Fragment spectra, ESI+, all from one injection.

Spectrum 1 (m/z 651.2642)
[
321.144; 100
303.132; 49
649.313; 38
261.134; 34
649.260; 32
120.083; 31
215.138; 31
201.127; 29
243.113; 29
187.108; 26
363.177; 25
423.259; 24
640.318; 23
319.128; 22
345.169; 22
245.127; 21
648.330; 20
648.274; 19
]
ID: Unknown. It comes off at 2.6 min.

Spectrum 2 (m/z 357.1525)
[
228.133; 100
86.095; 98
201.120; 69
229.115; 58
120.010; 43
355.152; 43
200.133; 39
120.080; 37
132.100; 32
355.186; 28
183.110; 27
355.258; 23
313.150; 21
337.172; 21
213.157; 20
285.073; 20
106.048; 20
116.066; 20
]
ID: Low-mass fragments fit 120.080 C8H10N+, 86.095 C5H12N+. Often a marker: 120.080 (phenylalanine immonium), 86.095 (leucine or isoleucine immonium); isomers are possible. It comes off at 2.1 min.

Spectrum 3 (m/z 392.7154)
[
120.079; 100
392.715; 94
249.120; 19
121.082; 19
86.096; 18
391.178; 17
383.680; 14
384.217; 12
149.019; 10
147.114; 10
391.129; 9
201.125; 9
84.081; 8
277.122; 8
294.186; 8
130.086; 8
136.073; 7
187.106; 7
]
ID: Low-mass fragments fit 130.086 C6H12NO2+, 86.096 C5H12N+. Often a marker: 86.096 (leucine or isoleucine immonium); isomers are possible. It comes off at 2.6 min.

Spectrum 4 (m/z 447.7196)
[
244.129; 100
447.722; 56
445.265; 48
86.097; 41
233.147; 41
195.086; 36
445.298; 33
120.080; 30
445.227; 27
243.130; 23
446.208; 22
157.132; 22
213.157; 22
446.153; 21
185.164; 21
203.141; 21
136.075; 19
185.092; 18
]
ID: Low-mass fragments fit 136.075 C8H10NO+, 120.080 C8H10N+, 86.097 C5H12N+. Often a marker: 136.075 (tyrosine immonium), 120.080 (phenylalanine immonium), 86.097 (leucine or isoleucine immonium); isomers are possible. It comes off at 2.0 min.

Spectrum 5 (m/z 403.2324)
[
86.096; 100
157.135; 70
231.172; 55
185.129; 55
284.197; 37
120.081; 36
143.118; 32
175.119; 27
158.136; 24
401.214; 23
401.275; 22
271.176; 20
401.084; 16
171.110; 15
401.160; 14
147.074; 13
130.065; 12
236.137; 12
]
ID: Best ion formula, uncertain: C21H31N4O4+. It comes off at 2.7 min.

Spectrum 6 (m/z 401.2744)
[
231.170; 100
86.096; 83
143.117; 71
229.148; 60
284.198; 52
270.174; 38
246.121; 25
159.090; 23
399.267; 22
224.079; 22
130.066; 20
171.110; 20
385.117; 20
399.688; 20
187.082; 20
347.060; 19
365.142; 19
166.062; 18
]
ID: Best ion formula, uncertain: C19H37N4O5+. It comes off at 2.6 min.

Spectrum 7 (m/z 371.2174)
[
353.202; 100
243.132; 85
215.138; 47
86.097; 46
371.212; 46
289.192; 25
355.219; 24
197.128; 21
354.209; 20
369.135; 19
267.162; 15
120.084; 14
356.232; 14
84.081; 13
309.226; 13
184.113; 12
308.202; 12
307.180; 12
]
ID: Low-mass fragments fit 84.081 C5H10N+. It comes off at 2.3 min.

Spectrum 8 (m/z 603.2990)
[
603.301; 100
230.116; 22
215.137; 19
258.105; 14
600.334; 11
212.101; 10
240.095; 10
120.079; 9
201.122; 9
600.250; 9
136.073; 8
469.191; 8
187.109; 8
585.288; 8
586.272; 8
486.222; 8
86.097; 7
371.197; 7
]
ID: Losses from the precursor: NH3 to 586.272, H2O to 585.288. Low-mass fragments fit 86.097 C5H12N+. Often a marker: 86.097 (leucine or isoleucine immonium); isomers are possible. Candidate ion formulas, none certain: C34H43N4O4S+, score 0.19. It comes off at 2.0 min.

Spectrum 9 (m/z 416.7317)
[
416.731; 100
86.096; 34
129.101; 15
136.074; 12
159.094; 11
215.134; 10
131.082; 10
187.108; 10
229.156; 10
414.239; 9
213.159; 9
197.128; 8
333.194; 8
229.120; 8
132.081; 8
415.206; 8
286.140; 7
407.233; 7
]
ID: Low-mass fragments fit 132.081 C9H10N+, 129.101 C6H13N2O+, 86.096 C5H12N+. Often a marker: 86.096 (leucine or isoleucine immonium); isomers are possible. It comes off at 2.2 min.

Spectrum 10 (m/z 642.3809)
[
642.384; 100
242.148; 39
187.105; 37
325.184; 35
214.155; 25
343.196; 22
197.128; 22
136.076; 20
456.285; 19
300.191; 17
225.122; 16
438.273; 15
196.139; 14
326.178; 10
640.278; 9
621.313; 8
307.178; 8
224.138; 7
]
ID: Low-mass fragments fit 136.076 C8H10NO+. Often a marker: 136.076 (tyrosine immonium); isomers are possible. It comes off at 2.5 min.

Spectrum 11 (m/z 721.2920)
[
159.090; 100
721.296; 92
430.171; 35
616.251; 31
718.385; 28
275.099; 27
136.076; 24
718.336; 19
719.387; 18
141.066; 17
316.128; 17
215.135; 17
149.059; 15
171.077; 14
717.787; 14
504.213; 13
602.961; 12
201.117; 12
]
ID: Low-mass fragments fit 159.090 C10H11N2+, 136.076 C8H10NO+. Often a marker: 159.090 (tryptophan immonium), 136.076 (tyrosine immonium); isomers are possible. It comes off at 2.7 min.

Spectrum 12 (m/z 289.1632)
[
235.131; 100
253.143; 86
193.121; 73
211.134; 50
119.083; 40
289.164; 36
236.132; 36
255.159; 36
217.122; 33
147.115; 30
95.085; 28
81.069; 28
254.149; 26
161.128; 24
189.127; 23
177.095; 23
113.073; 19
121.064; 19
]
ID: Best ion formula, uncertain: C14H25O6+. It comes off at 2.8 min.

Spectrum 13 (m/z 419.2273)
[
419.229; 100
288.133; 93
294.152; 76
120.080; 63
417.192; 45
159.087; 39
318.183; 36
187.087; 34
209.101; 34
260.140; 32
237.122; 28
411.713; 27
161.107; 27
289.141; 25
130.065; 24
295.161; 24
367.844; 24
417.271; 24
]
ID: Low-mass fragments fit 130.065 C9H8N+, 120.080 C8H10N+. Often a marker: 130.065 (indole methylene), 120.080 (phenylalanine immonium); isomers are possible. It comes off at 2.6 min.

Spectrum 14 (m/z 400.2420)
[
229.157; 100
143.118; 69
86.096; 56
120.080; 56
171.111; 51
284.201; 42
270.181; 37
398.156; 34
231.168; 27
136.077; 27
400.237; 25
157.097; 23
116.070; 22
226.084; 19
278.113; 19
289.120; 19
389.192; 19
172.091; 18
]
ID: Low-mass fragments fit 143.118 C7H15N2O+, 120.080 C8H10N+, 116.070 C5H10NO2+, 86.096 C5H12N+. Often a marker: 120.080 (phenylalanine immonium), 86.096 (leucine or isoleucine immonium); isomers are possible. It comes off at 2.4 min.

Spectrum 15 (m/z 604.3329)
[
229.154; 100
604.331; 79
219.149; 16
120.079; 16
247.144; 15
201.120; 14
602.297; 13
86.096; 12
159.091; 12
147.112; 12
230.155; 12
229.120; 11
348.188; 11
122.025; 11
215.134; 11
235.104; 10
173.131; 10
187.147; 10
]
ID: Low-mass fragments fit 173.131 C13H17+, 159.091 C10H11N2+, 147.112 C6H15N2O2+, 86.096 C5H12N+. It comes off at 2.8 min.

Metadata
Organism: Mus musculus
MS platform: maXis
Sample: material: feces; treatment: control with PIC
Data set: CalTech murine model autism study
